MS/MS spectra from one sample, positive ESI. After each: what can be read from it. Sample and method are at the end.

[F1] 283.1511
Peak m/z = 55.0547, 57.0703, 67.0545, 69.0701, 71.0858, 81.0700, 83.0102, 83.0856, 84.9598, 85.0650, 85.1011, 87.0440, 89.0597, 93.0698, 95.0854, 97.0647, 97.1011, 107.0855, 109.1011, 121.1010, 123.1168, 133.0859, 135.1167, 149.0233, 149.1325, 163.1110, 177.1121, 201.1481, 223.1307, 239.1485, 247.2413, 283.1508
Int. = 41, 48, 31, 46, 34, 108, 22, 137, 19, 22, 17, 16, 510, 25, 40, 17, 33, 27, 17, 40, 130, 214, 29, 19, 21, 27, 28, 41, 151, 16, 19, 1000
ann = C4H7+, C4H9+, C5H7+, C5H9+, C5H11+, C6H9+, C2H4NaO2+, C6H11+, -, C5H9O+, -, -, C4H9O2+, C7H9+, C7H11+, -, C7H13+, C8H11+, -, C9H13+, C9H15+, -, C10H15+, -, C11H17+, C11H15O+, C8H17O4+, C11H21O3+ (C2H3NaO2 lost), C11H20NaO3+ (C2H4O2 lost), -, -, C13H24NaO5+ precursor
-> Best ion formula, uncertain: C13H24NaO5+. Confidence 0.83. Retention time: 4.3 min.

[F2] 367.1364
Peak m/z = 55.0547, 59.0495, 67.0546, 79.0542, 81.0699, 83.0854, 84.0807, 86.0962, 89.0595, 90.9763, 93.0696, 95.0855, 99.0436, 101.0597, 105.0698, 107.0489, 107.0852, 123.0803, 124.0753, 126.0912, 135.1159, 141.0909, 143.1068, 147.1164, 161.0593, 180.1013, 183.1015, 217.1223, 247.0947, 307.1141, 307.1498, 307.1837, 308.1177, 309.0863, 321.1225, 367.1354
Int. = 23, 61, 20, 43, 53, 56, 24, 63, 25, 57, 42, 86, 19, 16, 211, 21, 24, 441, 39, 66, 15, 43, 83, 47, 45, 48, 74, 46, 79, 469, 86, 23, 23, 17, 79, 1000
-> Small ions: 147.1164 C11H15+, 143.1068 C8H15O2+, 141.0909 C8H13O2+, 126.0912 C7H12NO+, 124.0753 C7H10NO+, 123.0803 C8H11O+, 107.0852 C8H11+, 105.0698 C8H9+, 95.0855 C7H11+, 93.0696 C7H9+, 89.0595 C4H9O2+, 86.0962 C5H12N+, 84.0807 C5H10N+, 83.0854 C6H11+, 81.0699 C6H9+, 79.0542 C6H7+, 59.0495 C3H7O+. Retention time: 4.3 min.

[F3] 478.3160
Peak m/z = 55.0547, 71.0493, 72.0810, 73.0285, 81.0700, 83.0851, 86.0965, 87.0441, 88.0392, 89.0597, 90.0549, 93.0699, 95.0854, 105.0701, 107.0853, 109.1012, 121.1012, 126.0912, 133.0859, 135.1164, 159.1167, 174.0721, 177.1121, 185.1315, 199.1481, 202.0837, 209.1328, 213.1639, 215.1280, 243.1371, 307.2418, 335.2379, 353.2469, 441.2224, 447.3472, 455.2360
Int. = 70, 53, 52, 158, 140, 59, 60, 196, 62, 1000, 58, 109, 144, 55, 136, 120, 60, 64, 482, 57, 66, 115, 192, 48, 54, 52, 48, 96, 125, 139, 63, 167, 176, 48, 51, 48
ann = C4H7+, C4H7O+, C4H10N+, C3H5O2+, C6H9+, C6H11+, C5H12N+, C4H7O2+, C3H6NO2+, -, C3H8NO2+, C7H9+, C7H11+, C8H9+, C8H11+, C8H13+, C9H13+, C7H12NO+, -, C10H15+, C12H15+, -, -, C14H17+, C15H19+, -, C16H17+, C16H21+, C11H19O4+, C16H19O2+, -, C24H31O+, C24H33O2+, -, -, -
-> Composition C27H44NO6+; not identified further. Class: Steroids and steroid derivatives. A better scan would help confirm this. Confidence 0.94. Retention time: 4.3 min.

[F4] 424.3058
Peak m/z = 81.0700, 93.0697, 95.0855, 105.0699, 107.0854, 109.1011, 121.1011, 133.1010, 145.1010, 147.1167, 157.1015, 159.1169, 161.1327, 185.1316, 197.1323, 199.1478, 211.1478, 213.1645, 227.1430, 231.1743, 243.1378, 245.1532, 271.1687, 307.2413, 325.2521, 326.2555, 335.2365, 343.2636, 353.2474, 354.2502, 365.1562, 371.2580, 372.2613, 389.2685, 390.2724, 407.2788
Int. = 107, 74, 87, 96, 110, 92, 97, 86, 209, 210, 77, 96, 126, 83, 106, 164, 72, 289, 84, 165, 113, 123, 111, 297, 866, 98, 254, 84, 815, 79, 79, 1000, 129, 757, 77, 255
ann = C6H9+, C7H9+, C7H11+, C8H9+, C8H11+, C8H13+, C9H13+, -, C11H13+, C11H15+, C12H13+, C12H15+, C12H17+, C14H17+, C15H17+, C15H19+, C16H19+, C16H21+, C16H19O+, C16H23O+, -, -, -, C23H31+, C23H33O+ (CH9NO4 lost), -, C24H31O+ (H11NO4 lost), C23H35O2+ (CH7NO3 lost), C24H33O2+ (H9NO3 lost), -, -, C24H35O3+ (2 H2O + NH3 lost), -, C24H37O4+ (H2O + NH3 lost), -, C24H39O5+ (NH3 lost)
-> Likely 3-alpha-7-beta-12-keto, CC(CCC(=O)O)C1CCC2C3C(O)CC4CC(O)CCC4(C)C3CC(=O)C12C or a close isomer (C24H38O5, [M+NH4]+). Class: Steroids and steroid derivatives. Confidence 0.84. Retention time: 4.3 min.
Structure candidates for C24H38O5 [M+NH4]+, most likely first: 3-alpha-7-beta-12-keto, CC(CCC(=O)O)C1CCC2C3C(O)CC4CC(O)CCC4(C)C3CC(=O)C12C 0.46; CC(CCC(=O)O)C1CCC2C3C(=O)C(O)C4CC(O)CCC4(C)C3CCC12C 0.05; 3alpha,12beta-Dihydroxy-11-oxo-5beta-cholan-24-oic Acid, CC(CCC(=O)O)C1CCC2C3CCC4CC(O)CCC4(C)C3C(=O)C(O)C12C 0.04; CC(CCC(=O)O)C1CCC2C3OC(=O)CC4CC(O)CCC4(C)C3CCC12C 0.03; CC(CCC(=O)O)C1CC(=O)C2C3CCC4CC(O)CCC4(C)C3CC(O)C12C 0.03; none of these 0.39

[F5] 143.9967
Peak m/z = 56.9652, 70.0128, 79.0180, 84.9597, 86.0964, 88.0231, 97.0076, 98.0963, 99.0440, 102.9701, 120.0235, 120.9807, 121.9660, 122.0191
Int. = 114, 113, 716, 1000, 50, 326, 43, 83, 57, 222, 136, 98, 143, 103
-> Likely inorganic or metal-containing ion. A better scan would help confirm this. Confidence 0.78. Retention time: 4.3 min.

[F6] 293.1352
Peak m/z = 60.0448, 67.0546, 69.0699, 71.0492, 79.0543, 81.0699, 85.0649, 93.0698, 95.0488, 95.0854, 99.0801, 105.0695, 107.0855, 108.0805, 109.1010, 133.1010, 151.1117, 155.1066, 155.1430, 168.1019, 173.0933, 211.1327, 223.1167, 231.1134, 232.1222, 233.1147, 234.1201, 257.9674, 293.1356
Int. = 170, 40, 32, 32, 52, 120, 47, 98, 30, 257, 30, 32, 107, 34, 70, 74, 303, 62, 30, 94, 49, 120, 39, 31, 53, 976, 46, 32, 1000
ann = -, C5H7+, -, -, C6H7+, C6H9+, C5H9O+, C7H9+, -, C7H11+, -, -, C8H11+, -, C8H13+, -, C10H15O+, C9H15O2+, -, -, C10H14NaO+, C12H19O3+ (C2H3NaO2 lost), -, -, -, C12H18NaO3+ (C2H4O2 lost), -, -, C14H22NaO5+ precursor
-> Best ion formula, uncertain: C14H22NaO5+. Confidence 0.69. Retention time: 4.3 min.

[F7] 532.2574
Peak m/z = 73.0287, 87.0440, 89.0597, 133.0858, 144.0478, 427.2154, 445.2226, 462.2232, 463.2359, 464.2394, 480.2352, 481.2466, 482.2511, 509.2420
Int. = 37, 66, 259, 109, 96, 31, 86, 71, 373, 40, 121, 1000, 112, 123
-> Small ions: 89.0597 C4H9O2+, 87.0440 C4H7O2+. Possible markers: 89.0597 (polyethylene glycol unit). Tentative formulas, best first: C25H42NO9S+, score 0.22. Retention time: 4.3 min.

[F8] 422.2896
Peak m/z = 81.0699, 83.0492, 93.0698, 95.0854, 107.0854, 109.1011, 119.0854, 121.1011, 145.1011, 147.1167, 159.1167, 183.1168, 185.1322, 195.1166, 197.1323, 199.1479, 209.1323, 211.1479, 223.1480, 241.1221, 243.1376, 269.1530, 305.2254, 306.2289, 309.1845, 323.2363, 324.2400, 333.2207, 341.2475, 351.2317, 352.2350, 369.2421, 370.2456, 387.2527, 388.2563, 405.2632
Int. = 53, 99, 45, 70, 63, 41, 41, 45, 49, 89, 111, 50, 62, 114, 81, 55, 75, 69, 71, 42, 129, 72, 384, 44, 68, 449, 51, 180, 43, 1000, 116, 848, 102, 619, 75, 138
ann = C6H9+, C5H7O+, C7H9+, C7H11+, C8H11+, C8H13+, C9H11+, C9H13+, C11H13+, C11H15+, C12H15+, C14H15+, C14H17+, C15H15+, C15H17+, C15H19+, C16H17+, C16H19+, C17H19+, -, -, -, C23H29+, -, C21H25O2+, C23H31O+ (CH9NO4 lost), -, C24H29O+ (H11NO4 lost), C23H33O2+ (CH7NO3 lost), C24H31O2+ (H9NO3 lost), -, C24H33O3+ (2 H2O + NH3 lost), -, C24H35O4+ (H2O + NH3 lost), -, C24H37O5+ (NH3 lost)
-> [M+NH4]+ of C24H36O5; a weak lead is 3a-7,12-diketo-cholanic-acid, CC(CCC(=O)O)C1CCC2C3C(=O)CC4CC(O)CCC4(C)C3CC(=O)C12C or something close to it. Confidence 0.64. Retention time: 4.3 min.
Structure candidates for C24H36O5 [M+NH4]+, most likely first: 3a-7,12-diketo-cholanic-acid, CC(CCC(=O)O)C1CCC2C3C(=O)CC4CC(O)CCC4(C)C3CC(=O)C12C 0.34; 3alpha-Hydroxy-1,7-dioxo-5beta-cholan-24-oic Acid, CC(CCC(=O)O)C1CCC2C3C(=O)CC4CC(O)CC(=O)C4(C)C3CCC12C 0.05; CC(CCC(=O)O)C1CCC2C3CC(=O)C4CC(=O)CCC4(C)C3CC(O)C12C 0.03; none of these 0.58

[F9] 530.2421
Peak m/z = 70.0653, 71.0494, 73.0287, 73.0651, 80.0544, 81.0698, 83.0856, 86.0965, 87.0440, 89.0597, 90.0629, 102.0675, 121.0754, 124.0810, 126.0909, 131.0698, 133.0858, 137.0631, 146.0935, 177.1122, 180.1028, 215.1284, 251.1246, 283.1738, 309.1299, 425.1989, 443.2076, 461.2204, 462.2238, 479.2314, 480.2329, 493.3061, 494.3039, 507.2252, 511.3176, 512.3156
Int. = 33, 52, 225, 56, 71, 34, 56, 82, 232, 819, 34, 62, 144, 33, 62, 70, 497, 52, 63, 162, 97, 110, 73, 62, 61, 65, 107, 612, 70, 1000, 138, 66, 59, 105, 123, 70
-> Small ions: 126.0909 C7H12NO+, 121.0754 C7H9N2+, 89.0597 C4H9O2+, 87.0440 C4H7O2+, 86.0965 C5H12N+, 83.0856 C6H11+, 73.0651 C4H9O+, 73.0287 C3H5O2+, 71.0494 C4H7O+. Possible markers: 89.0597 (polyethylene glycol unit). Retention time: 4.4 min.

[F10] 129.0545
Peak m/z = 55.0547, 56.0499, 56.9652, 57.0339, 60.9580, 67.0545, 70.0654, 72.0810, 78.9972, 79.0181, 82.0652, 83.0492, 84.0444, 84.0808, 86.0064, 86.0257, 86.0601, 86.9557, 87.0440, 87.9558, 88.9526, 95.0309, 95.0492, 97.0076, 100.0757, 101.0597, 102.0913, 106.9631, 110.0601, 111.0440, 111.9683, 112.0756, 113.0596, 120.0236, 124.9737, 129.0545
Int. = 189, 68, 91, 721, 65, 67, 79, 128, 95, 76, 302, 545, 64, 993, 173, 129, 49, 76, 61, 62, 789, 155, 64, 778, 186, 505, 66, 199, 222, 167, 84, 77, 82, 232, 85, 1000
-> Losses from the precursor: H2O to 111.0440, CO to 101.0597, CH2O2 to 83.0492, C2H2O3 to 55.0547. Small ions: 113.0596 C6H9O2+, 111.0440 C6H7O2+, 101.0597 C5H9O2+, 95.0492 C6H7O+, 87.0440 C4H7O2+, 84.0444 C4H6NO+, 83.0492 C5H7O+, 67.0545 C5H7+, 57.0339 C3H5O+, 56.0499 C3H6N+, 55.0547 C4H7+. Retention time: 4.4 min.

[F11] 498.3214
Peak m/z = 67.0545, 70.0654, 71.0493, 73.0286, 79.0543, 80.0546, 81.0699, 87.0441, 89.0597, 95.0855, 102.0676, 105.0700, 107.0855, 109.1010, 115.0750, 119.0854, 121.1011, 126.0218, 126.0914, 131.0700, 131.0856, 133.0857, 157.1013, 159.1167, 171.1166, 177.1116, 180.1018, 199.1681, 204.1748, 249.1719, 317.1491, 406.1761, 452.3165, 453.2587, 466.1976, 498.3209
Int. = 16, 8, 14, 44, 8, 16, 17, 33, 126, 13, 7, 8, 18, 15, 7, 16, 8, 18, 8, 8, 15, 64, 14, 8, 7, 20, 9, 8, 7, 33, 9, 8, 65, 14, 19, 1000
ann = C5H7+, C4H8N+, C4H7O+, C3H5O2+, C6H7+, -, C6H9+, C4H7O2+, -, C7H11+, -, C8H9+, C8H11+, C8H13+, C6H11O2+, C9H11+, C9H13+, -, C7H12NO+, C6H11O3+, C10H11+, -, C12H13+, C12H15+, C13H15+, -, C10H14NO2+, -, C14H22N+, C15H23NO2+•, -, -, C29H42NO3+ (CH2O2 lost), -, -, C30H44NO5+ precursor
-> Best ion formula, uncertain: C30H44NO5+. Confidence 0.72. Retention time: 4.4 min.

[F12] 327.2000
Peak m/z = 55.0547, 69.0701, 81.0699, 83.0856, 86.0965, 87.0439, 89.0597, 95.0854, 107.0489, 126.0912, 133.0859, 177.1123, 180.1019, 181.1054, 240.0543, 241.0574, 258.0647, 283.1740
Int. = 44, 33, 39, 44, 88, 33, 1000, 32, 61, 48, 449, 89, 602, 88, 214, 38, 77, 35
ann = C4H7+, -, -, C6H11+, -, -, C4H9O2+, -, C7H7O+, -, -, C8H17O4+, -, -, -, -, -, -
-> [M+H]+ of C14H30O8; best candidate, uncertain: heptaethylene glycol, OCCOCCOCCOCCOCCOCCOCCO. Confidence 0.58. Retention time: 4.4 min.
Structure candidates for C14H30O8 [M+H]+, most likely first: heptaethylene glycol, OCCOCCOCCOCCOCCOCCOCCO 0.58; none of these 0.42

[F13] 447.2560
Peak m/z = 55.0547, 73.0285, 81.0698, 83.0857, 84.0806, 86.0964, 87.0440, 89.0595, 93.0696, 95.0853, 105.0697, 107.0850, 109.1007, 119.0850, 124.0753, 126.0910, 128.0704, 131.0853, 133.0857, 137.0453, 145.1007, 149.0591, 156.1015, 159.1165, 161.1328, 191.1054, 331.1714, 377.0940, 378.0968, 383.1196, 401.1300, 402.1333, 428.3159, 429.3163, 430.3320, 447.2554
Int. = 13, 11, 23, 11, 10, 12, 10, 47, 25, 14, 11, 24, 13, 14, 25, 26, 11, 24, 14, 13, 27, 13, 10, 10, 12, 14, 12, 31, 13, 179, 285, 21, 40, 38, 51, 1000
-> Composition C20H40NaO9+; not identified further. Another ion of the same compound would help confirm this. Retention time: 4.4 min.

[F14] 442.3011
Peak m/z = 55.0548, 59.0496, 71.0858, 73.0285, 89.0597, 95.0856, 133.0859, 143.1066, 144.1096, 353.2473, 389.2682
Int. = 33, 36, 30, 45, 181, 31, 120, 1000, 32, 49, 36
ann = -, -, -, C3H5O2+, C4H9O2+, -, -, C8H15O2+, -, -, -
-> [M+NH4]+ of C20H40O9; best candidate, uncertain: CCCCCC(=O)OCCOCCOCCOCCOCCOCCOCCO. Confidence 0.56. Retention time: 4.4 min.
Structure candidates for C20H40O9 [M+NH4]+, most likely first: CCCCCC(=O)OCCOCCOCCOCCOCCOCCOCCO 0.56; none of these 0.44

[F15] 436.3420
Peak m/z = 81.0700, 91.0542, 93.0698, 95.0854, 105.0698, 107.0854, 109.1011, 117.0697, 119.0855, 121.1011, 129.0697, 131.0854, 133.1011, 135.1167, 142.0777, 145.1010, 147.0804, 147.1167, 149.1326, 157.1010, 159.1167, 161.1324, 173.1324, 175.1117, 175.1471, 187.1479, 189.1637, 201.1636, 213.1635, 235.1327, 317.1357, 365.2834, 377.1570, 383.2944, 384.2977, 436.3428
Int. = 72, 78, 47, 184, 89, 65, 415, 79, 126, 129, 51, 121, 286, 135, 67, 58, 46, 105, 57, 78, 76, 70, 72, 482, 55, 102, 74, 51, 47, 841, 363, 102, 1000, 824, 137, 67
ann = C6H9+, C7H7+, C7H9+, C7H11+, C8H9+, C8H11+, C8H13+, C9H9+, C9H11+, C9H13+, C10H9+, C10H11+, -, C10H15+, -, C11H13+, C10H11O+, C11H15+, C11H17+, C12H13+, C12H15+, C12H17+, C13H17+, C12H15O+, C13H19+, C14H19+, C14H21+, C15H21+, C16H21+, C14H19O3+, -, C26H37O+ (H9NO3 lost), -, C26H39O2+ (2 H2O + NH3 lost), -, C26H46NO4+ precursor
-> C26H46NO4+; most likely C26H42O4 as [M+NH4]+. No structure assigned. Confidence 0.76. Retention time: 4.4 min.

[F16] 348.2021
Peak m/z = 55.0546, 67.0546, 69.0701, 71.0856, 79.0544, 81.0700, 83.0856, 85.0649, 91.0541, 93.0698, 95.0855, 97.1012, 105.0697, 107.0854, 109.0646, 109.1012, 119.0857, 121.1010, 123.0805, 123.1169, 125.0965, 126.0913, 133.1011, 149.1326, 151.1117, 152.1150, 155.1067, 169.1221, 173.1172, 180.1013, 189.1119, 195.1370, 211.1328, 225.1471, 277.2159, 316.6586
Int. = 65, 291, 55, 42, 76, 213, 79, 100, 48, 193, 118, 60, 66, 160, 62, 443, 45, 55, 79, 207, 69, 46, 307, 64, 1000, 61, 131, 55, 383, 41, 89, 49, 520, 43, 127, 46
ann = C4H7+, C5H7+, C5H9+, C5H11+, C6H7+, C6H9+, C6H11+, C5H9O+, C7H7+, C7H9+, C7H11+, C7H13+, C8H9+, C8H11+, C7H9O+, C8H13+, C9H11+, C9H13+, C8H11O+, C9H15+, C8H13O+, -, -, C11H17+, C10H15O+, -, C9H15O2+, C10H17O2+, C9H17O3+, C10H14NO2+, C9H17O4+, C12H19O2+, C12H19O3+, -, -, -
-> C16H30NO7+; most likely C16H26O7 as [M+NH4]+. No structure assigned. Confidence 0.89. Retention time: 4.4 min.

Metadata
Organism or sample type: Homo sapiens
MS platform: Q Exactive
Study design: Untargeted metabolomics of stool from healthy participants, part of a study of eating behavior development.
Sample: material: stool; clinical group: healthy; method: C18 RP-UHPLC, Q Exactive, positive mode; extract: ethanol-water (9:1)
Study: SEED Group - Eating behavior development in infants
